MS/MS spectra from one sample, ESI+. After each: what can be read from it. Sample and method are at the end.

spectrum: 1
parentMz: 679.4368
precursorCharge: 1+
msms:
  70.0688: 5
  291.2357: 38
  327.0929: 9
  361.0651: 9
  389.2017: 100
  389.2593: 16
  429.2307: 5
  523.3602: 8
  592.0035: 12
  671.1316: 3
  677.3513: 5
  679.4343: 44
Tentative composition C38H64O8P+. A better scan would help confirm this. Retention time: 70 s.

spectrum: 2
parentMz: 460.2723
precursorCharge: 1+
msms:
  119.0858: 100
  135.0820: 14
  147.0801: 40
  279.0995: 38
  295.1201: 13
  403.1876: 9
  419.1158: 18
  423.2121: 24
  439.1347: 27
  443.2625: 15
Tentative composition C26H38NO6+. Retention time: 166 s.

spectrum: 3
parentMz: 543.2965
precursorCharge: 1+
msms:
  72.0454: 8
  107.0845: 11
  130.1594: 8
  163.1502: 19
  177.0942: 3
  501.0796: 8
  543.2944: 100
Tentative composition C29H44NaO8+. This ion alone may not settle the call. Retention time: 167 s.

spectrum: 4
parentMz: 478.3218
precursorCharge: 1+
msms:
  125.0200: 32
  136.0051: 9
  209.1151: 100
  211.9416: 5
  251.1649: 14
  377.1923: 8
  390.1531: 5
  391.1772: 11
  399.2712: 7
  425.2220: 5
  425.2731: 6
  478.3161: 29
The ion is C27H44NO6+. A better scan would help confirm this. Much of the strong signal is not assigned to this ion. Retention time: 175 s.

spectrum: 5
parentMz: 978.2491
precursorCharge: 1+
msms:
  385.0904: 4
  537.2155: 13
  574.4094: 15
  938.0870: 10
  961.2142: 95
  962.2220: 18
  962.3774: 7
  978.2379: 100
Likely O=C1OCCOC(=O)c2ccc(cc2)C(=O)OCCOC(=O)c2ccc(cc2)C(=O)OCCOC(=O)c2ccc(cc2)C(=O)OCCOC(=O)c2ccc(cc2)C(=O)OCCOC(=O)c2ccc1cc2 (C50H40O20, [M+NH4]+). A better scan would help confirm this. Retention time: 176 s.
Possible structures for C50H40O20 [M+NH4]+ (probability): O=C1OCCOC(=O)c2ccc(cc2)C(=O)OCCOC(=O)c2ccc(cc2)C(=O)OCCOC(=O)c2ccc(cc2)C(=O)OCCOC(=O)c2ccc(cc2)C(=O)OCCOC(=O)c2ccc1cc2 0.75; not listed 0.25
Annotated peaks: 978.2379 C50H44NO20+ (precursor); 962.2220 C50H42O20+•; 961.2142 C50H41O20+ loss of NH3

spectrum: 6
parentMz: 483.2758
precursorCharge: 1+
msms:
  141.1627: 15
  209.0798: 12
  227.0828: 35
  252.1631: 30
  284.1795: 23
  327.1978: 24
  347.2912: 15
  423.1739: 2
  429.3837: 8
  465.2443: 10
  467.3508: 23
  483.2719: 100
Tentative composition C27H40NaO6+. This ion alone may not settle the call. Retention time: 179 s.

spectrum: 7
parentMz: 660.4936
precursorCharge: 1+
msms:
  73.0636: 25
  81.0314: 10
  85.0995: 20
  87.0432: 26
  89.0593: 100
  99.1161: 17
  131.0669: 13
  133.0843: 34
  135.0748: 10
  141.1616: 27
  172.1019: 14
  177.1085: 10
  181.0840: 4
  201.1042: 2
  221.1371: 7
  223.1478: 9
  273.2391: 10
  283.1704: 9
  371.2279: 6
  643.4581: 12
Tentative composition C32H70NO12+. A better scan would help confirm this. Retention time: 181 s.
Annotated peaks: 643.4581 C32H67O12+ loss of NH3; 371.2279 C16H35O9+; 283.1704 C19H23O2+; 223.1478 C17H19+; 221.1371 C10H21O5+; 99.1161 C7H15+; 89.0593 C4H9O2+; 87.0432 C4H7O2+

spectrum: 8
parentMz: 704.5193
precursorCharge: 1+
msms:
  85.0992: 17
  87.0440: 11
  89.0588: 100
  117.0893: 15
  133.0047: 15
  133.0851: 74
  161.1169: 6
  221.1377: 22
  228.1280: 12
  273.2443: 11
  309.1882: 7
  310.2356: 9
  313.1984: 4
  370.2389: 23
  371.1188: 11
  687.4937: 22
Tentative composition C34H74NO13+. Class: Organooxygen compounds. Retention time: 182 s.
Annotated peaks: 370.2389 C23H32NO3+; 310.2356 C18H32NO3+; 273.2443 C19H31N+•; 221.1377 C10H21O5+; 161.1169 C8H17O3+; 133.0851 C6H13O3+; 89.0588 C4H9O2+; 87.0440 C4H7O2+

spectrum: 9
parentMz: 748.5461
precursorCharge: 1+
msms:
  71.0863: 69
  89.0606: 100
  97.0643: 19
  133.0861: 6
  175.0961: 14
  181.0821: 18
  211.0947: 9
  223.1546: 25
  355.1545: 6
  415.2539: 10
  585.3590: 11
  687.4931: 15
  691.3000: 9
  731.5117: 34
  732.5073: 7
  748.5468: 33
Tentative composition C36H78NO14+. Retention time: 183 s.
Possible structures for C36H74O14 [M+NH4]+ (probability): CCCCCCCCCCOCCOCCOCCOCCOCCOCCOCCOCCOCCOCCOCCOCCOCCO 0.12; not listed 0.88
Annotated peaks: 748.5468 C36H78NO14+ (precursor); 732.5073 C35H74NO14+ loss of CH4; 731.5117 C36H75O14+ loss of NH3; 415.2539 C18H39O10+; 223.1546 C10H23O5+; 175.0961 C8H15O4+; 133.0861 C6H13O3+; 97.0643 C6H9O+; 89.0606 C4H9O2+; 71.0863 C5H11+

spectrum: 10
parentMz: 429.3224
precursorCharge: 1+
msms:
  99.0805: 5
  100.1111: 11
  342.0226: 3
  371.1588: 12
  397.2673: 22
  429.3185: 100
The ion is C22H46NaO6+. This ion alone may not settle the call. Retention time: 185 s.

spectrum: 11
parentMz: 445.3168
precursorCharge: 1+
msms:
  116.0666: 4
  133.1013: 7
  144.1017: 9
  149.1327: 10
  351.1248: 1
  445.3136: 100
Tentatively CCCCCCCCCCOCCOCCOCCOCCOCCOCCO or a related isomer (C22H46O7, [M+Na]+). Class: Organooxygen compounds. This ion alone may not settle the call. Retention time: 186 s.
Annotated peaks: 445.3136 C22H46NaO7+ (precursor); 149.1327 C11H17+; 133.1013 C10H13+

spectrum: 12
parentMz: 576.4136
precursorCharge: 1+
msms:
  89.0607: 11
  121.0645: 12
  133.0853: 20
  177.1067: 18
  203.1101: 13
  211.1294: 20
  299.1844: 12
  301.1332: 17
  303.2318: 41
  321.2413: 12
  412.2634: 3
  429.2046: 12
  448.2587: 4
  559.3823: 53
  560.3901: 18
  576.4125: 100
Ion C30H58NO9+, likely [M+NH4]+ of C30H54O9; structure open. A better scan would help confirm this. Retention time: 188 s.
Possible structures for C30H54O9 [M+NH4]+ (probability): Anapoe-X-114, CC(C)(C)CC(C)(C)c1ccc(OCCOCCOCCOCCOCCOCCOCCOCCO)cc1 0.48; CCCCCCCCc1ccc(OCCOCCOCCOCCOCCOCCOCCOCCO)cc1 0.10; not listed 0.42
Annotated peaks: 576.4125 C30H58NO9+ (precursor); 559.3823 C30H55O9+ loss of NH3; 303.2318 C20H31O2+; 299.1844 C16H27O5+; 133.0853 C6H13O3+; 121.0645 C8H9O+

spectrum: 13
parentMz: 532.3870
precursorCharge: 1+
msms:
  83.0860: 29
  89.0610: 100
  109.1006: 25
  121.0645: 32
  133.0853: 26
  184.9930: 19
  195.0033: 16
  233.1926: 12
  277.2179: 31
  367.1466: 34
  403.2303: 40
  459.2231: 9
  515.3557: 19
Tentative composition C28H54NO8+. Retention time: 190 s.

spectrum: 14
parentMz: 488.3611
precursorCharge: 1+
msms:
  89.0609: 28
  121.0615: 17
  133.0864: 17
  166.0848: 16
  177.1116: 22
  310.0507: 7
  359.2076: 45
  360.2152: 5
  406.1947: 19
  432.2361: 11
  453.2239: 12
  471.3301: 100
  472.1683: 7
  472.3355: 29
Tentative composition C26H50NO7+. A better scan would help confirm this. Retention time: 191 s.
Annotated peaks: 471.3301 C26H47O7+ loss of NH3; 359.2076 C18H31O7+

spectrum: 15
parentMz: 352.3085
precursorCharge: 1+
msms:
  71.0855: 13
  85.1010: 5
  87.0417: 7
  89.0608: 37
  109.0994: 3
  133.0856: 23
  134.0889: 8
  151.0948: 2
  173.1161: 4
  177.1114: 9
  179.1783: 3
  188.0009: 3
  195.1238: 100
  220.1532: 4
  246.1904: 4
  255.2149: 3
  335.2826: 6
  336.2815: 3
The ion is C18H42NO5+. This ion alone may not settle the call. Retention time: 192 s.

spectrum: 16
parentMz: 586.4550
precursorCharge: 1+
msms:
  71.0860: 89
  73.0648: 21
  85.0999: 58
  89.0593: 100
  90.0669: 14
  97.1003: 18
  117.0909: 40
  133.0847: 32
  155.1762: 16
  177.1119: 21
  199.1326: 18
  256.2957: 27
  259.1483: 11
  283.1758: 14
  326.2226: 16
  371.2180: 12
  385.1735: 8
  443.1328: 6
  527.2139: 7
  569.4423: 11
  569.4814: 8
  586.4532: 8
Tentatively CCCCCCCCCCCOCCOCCOCCOCCOCCOCCOCCOCCOCCO or a related isomer (C29H60O10, [M+NH4]+). Retention time: 195 s.
Possible structures for C29H60O10 [M+NH4]+ (probability): CCCCCCCCCCCOCCOCCOCCOCCOCCOCCOCCOCCOCCO 0.56; CCCCCCOCCOCCOCCOCCOCCOCCOCCOCCOCCOCCCCC 0.04; not listed 0.40
Annotated peaks: 586.4532 C29H64NO10+ (precursor); 283.1758 C12H27O7+; 199.1326 C11H19O3+; 177.1119 C8H17O4+; 117.0909 C6H13O2+; 97.1003 C7H13+; 89.0593 C4H9O2+; 73.0648 C4H9O+; 71.0860 C5H11+

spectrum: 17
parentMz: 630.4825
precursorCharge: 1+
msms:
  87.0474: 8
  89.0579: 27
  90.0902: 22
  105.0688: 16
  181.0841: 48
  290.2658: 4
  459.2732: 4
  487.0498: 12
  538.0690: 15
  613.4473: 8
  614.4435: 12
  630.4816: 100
The ion is C31H68NO11+. A better scan would help confirm this. Retention time: 196 s.

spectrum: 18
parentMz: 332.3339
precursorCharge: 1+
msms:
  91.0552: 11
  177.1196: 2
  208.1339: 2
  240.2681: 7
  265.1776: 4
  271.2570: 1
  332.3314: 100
Tentatively Benzyl-dimethyl-tetradecylammonium, CCCCCCCCCCCCCC[N+](C)(C)Cc1ccccc1 or a related isomer (C23H42N, [M]+). Class: Benzene and substituted derivatives. Retention time: 196 s.
Possible structures (probability): Benzyl-dimethyl-tetradecylammonium, CCCCCCCCCCCCCC[N+](C)(C)Cc1ccccc1 as [M]+ 0.61; N-benzylhexadecan-1-amine, CCCCCCCCCCCCCCCCNCc1ccccc1 as [M+H]+ 0.05; N-benzyl-14-methylpentadecan-1-amine, CC(C)CCCCCCCCCCCCCNCc1ccccc1 as [M+H]+ 0.04; not listed 0.30
Annotated peaks: 332.3314 C23H42N+ (precursor); 240.2681 C16H34N+ loss of C7H8; 91.0552 C7H7+

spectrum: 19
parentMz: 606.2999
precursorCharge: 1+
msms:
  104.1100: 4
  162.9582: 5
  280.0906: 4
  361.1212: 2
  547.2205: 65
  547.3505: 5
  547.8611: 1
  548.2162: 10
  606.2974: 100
Tentatively the lipid LPC 22:6 (C30H50NO7P, [M+K]+). This ion alone may not settle the call. Retention time: 197 s.
Annotated peaks: 606.2974 C30H50KNO7P+ (precursor); 548.2162 C26H40KNO7P+ loss of C4H10; 547.2205 C27H41KO7P+ loss of C3H9N

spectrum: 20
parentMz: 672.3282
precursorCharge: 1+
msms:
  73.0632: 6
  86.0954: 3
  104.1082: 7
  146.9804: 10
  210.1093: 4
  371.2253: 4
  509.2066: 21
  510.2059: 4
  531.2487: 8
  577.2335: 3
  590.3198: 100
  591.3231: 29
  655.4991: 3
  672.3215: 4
Ranked ion formulas (unconfirmed): C32H50NO14+ 0.16. Retention time: 197 s.

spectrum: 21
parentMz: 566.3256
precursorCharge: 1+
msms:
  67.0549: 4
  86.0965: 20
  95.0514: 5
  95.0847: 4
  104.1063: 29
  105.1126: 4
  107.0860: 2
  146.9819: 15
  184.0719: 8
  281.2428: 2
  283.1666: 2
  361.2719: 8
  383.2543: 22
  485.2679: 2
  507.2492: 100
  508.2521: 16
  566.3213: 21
Probably LPC 20:4, C28H50NO7P, as [M+Na]+. Retention time: 198 s.
Annotated peaks: 566.3213 C28H50NNaO7P+ (precursor); 507.2492 C25H41NaO7P+ loss of C3H9N; 146.9819 C2H5NaO4P+; 104.1063 C5H14NO+; 95.0847 C7H11+; 86.0965 C5H12N+; 67.0549 C5H7+

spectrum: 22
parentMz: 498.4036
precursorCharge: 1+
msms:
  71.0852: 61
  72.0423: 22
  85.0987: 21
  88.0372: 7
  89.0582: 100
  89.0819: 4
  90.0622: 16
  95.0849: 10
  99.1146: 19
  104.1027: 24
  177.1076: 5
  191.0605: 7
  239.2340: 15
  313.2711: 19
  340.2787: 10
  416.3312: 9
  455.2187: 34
Tentative composition C25H56NO8+. Much of the strong signal is not assigned to this ion. Retention time: 199 s.

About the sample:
Acquired on: 6560 Q-TOF LC/MS
Study design: Untargeted LC-HRMS lipidomics platform applied to zebrafish liver tissue.
Run type: pooled QC
Dataset: Lipidomics of zebrafish liver tissues
